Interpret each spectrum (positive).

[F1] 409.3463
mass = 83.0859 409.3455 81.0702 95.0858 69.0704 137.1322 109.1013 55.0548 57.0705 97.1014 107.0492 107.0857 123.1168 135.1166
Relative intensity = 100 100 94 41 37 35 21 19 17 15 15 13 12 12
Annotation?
Small ions: 109.1013 C8H13+, 107.0857 C8H11+, 97.1014 C7H13+, 95.0858 C7H11+, 83.0859 C6H11+, 81.0702 C6H9+, 69.0704 C5H9+, 57.0705 C4H9+, 55.0548 C4H7+. Formula: undetermined. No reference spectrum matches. RT = 9.5 min

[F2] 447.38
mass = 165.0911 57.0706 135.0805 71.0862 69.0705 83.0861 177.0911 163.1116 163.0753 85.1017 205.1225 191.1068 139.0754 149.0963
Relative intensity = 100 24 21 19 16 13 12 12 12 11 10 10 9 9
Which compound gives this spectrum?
Small ions: 85.1017 C6H13+, 83.0861 C6H11+, 71.0862 C5H11+, 69.0705 C5H9+, 57.0706 C4H9+. Formula: undetermined. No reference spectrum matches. RT = 9.6 min

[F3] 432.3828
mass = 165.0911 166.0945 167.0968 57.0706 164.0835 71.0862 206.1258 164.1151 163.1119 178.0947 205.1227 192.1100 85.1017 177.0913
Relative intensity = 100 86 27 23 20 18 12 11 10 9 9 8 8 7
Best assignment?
Small ions: 85.1017 C6H13+, 71.0862 C5H11+, 57.0706 C4H9+. Formula: undetermined. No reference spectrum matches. RT = 9.6 min

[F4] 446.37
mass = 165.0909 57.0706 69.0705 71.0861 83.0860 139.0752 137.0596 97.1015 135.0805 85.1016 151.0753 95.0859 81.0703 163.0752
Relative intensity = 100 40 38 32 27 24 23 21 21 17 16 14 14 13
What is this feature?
Ion formula probably C29H49O3+. The selected precursor is its M+1 isotope peak. RT = 9.6 min

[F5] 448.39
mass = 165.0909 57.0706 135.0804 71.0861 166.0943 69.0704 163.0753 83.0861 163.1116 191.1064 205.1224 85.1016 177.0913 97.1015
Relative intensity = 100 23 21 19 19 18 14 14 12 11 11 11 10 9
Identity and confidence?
Small ions: 97.1015 C7H13+, 85.1016 C6H13+, 83.0861 C6H11+, 71.0861 C5H11+, 69.0704 C5H9+, 57.0706 C4H9+. Formula: undetermined. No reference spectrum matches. RT = 9.6 min

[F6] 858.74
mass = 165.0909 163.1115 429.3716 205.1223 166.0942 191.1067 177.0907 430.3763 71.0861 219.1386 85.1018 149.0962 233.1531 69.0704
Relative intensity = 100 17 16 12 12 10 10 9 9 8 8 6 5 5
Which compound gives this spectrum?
Small ions: 85.1018 C6H13+, 71.0861 C5H11+, 69.0704 C5H9+. Formula: undetermined. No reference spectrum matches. RT = 9.6 min

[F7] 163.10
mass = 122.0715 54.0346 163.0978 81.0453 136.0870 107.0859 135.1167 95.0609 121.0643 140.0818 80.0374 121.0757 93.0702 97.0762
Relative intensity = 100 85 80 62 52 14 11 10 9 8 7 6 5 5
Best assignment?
Small ions: 107.0859 C8H11+, 95.0609 C5H7N2+, 93.0702 C7H9+, 81.0453 C4H5N2+, 54.0346 C3H4N+. Formula: undetermined. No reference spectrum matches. RT = 9.6 min

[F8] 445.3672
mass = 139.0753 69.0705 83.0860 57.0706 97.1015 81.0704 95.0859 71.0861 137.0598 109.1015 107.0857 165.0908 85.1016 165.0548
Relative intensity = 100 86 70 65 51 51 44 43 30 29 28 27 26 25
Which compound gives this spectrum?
Small ions: 109.1015 C8H13+, 107.0857 C8H11+, 97.1015 C7H13+, 95.0859 C7H11+, 85.1016 C6H13+, 83.0860 C6H11+, 81.0704 C6H9+, 71.0861 C5H11+, 69.0705 C5H9+, 57.0706 C4H9+. Formula: undetermined. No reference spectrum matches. RT = 9.6 min

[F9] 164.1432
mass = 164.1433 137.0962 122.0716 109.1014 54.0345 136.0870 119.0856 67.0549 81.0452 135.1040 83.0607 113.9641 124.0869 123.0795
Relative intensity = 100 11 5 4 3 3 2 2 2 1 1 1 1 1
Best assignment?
Small ions: 119.0856 C9H11+, 109.1014 C8H13+, 67.0549 C5H7+, 54.0345 C3H4N+. Formula: undetermined. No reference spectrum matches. RT = 9.6 min

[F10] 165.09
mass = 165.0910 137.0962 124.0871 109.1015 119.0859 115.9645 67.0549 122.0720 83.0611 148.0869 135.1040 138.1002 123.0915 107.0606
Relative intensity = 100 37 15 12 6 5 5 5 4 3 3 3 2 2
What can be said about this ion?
Small ions: 119.0859 C9H11+, 109.1015 C8H13+, 67.0549 C5H7+. Formula: undetermined. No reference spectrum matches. RT = 9.6 min

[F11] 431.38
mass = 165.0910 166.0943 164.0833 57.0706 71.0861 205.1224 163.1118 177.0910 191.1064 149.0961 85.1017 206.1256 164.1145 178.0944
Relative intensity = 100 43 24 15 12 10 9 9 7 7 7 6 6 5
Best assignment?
Small ions: 85.1017 C6H13+, 71.0861 C5H11+, 57.0706 C4H9+. Formula: undetermined. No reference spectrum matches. RT = 9.6 min

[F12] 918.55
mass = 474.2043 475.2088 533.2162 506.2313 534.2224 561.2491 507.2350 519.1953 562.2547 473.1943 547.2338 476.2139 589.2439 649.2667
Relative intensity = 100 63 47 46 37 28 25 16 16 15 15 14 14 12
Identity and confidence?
Ion formula probably C55H73N4O8+. The selected precursor is its M+1 isotope peak. RT = 9.6 min

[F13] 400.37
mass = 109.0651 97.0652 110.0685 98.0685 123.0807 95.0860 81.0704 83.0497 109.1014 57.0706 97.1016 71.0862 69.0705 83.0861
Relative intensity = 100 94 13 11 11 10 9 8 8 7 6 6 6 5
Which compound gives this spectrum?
Small ions: 109.1014 C8H13+, 97.1016 C7H13+, 95.0860 C7H11+, 83.0861 C6H11+, 81.0704 C6H9+, 71.0862 C5H11+, 69.0705 C5H9+, 57.0706 C4H9+. Formula: undetermined. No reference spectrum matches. RT = 9.7 min

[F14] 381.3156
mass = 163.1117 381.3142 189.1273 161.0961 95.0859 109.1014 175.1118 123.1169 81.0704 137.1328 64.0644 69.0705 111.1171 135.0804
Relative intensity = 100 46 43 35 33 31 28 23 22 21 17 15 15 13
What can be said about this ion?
Small ions: 137.1328 C10H17+, 111.1171 C8H15+, 109.1014 C8H13+, 95.0859 C7H11+, 81.0704 C6H9+, 69.0705 C5H9+. Formula: undetermined. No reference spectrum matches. RT = 9.7 min

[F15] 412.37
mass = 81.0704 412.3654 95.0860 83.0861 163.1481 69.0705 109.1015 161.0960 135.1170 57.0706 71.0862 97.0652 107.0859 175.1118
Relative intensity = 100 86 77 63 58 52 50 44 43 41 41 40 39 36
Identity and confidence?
Small ions: 109.1015 C8H13+, 107.0859 C8H11+, 95.0860 C7H11+, 83.0861 C6H11+, 81.0704 C6H9+, 71.0862 C5H11+, 69.0705 C5H9+, 57.0706 C4H9+. Formula: undetermined. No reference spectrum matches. RT = 9.7 min

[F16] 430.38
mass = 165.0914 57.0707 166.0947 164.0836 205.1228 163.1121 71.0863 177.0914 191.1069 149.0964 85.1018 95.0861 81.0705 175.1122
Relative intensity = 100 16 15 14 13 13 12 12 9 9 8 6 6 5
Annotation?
Small ions: 95.0861 C7H11+, 85.1018 C6H13+, 81.0705 C6H9+, 71.0863 C5H11+, 57.0707 C4H9+. Formula: undetermined. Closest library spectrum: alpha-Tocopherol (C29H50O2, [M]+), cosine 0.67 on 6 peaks; too weak to name it. RT = 9.7 min

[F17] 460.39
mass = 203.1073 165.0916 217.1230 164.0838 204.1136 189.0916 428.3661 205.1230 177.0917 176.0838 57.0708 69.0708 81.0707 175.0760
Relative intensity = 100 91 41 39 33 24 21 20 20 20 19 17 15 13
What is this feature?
Small ions: 81.0707 C6H9+, 69.0708 C5H9+, 57.0708 C4H9+. Formula: undetermined. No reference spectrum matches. RT = 9.8 min

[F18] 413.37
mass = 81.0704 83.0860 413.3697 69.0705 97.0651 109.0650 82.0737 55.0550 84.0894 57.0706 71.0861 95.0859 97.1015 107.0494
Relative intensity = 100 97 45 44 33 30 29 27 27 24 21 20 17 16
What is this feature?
Small ions: 97.1015 C7H13+, 95.0859 C7H11+, 83.0860 C6H11+, 81.0704 C6H9+, 71.0861 C5H11+, 69.0705 C5H9+, 57.0706 C4H9+, 55.0550 C4H7+. Formula: undetermined. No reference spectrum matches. RT = 9.8 min

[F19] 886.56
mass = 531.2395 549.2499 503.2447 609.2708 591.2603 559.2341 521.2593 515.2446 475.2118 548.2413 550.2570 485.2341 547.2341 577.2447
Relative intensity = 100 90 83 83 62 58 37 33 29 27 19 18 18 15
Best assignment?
Ion formula probably C55H73N4O6+. The selected precursor is its M+1 isotope peak. RT = 9.8 min

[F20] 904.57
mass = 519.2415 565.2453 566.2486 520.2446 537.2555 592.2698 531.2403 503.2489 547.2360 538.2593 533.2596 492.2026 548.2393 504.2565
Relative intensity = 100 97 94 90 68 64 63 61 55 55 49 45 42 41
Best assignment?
Ion formula probably C55H75N4O7+. Likely class: Tetrapyrroles and derivatives. The selected precursor is its M+1 isotope peak. RT = 9.8 min

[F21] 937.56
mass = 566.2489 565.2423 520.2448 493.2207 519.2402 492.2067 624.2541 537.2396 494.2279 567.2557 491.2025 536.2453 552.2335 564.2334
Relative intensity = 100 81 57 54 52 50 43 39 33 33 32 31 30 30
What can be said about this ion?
Ion formula probably C55H75N4O9+. The selected precursor is its M+2 isotope peak. RT = 9.9 min

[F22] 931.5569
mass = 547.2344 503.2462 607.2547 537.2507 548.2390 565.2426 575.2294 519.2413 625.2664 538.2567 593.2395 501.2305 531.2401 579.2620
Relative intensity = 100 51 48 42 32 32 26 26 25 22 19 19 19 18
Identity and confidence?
Formula: undetermined. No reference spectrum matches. RT = 9.9 min

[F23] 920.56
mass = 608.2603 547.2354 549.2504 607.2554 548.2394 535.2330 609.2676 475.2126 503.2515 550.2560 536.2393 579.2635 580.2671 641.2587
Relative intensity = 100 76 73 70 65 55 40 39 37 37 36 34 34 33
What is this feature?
C55H75N4O8+; most likely C55H74N4O8 as [M+H]+. No structure assigned. The selected precursor is its M+1 isotope peak. RT = 9.9 min

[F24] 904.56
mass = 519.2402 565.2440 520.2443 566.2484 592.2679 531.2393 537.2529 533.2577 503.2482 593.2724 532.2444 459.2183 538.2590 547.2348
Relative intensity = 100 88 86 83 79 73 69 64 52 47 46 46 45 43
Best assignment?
Ion formula probably C55H75N4O7+. The selected precursor is its M+1 isotope peak. RT = 9.9 min

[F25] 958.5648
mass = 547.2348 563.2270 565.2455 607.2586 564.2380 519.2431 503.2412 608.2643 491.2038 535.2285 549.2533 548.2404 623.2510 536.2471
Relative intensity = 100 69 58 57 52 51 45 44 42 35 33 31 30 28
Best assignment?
Formula: undetermined. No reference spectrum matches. RT = 9.9 min

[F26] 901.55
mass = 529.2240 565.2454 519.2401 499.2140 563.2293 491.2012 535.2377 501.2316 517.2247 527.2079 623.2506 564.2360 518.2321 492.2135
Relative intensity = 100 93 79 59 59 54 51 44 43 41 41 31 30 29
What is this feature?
Formula: undetermined. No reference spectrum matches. RT = 9.9 min

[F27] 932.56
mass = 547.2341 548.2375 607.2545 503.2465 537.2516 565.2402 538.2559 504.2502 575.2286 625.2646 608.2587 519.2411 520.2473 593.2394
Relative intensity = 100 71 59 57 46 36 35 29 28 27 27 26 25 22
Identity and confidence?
Formula: undetermined. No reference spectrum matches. RT = 9.9 min

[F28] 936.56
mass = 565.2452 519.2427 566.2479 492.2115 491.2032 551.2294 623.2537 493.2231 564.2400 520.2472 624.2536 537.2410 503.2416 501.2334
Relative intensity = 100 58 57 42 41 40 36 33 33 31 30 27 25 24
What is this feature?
Ion formula probably C55H75N4O9+. The selected precursor is its M+1 isotope peak. RT = 9.9 min

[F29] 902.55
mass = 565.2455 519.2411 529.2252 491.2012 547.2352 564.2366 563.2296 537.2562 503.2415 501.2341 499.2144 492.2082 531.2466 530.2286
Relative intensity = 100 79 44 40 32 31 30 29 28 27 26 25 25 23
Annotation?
Ion formula probably C55H73N4O7+. The selected precursor is its M+1 isotope peak. RT = 9.9 min

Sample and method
Source: Euphorbiaceae
Instrument: Q-Exactive Plus
Preparation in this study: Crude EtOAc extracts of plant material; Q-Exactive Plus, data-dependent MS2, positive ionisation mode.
This injection: setting: New Caledonia; method: Q-Exactive Plus, ddMS2, positive mode; material: plant crude extract; extract: ethyl acetate
Data set: New Caledonian Euphorbiaceae part1
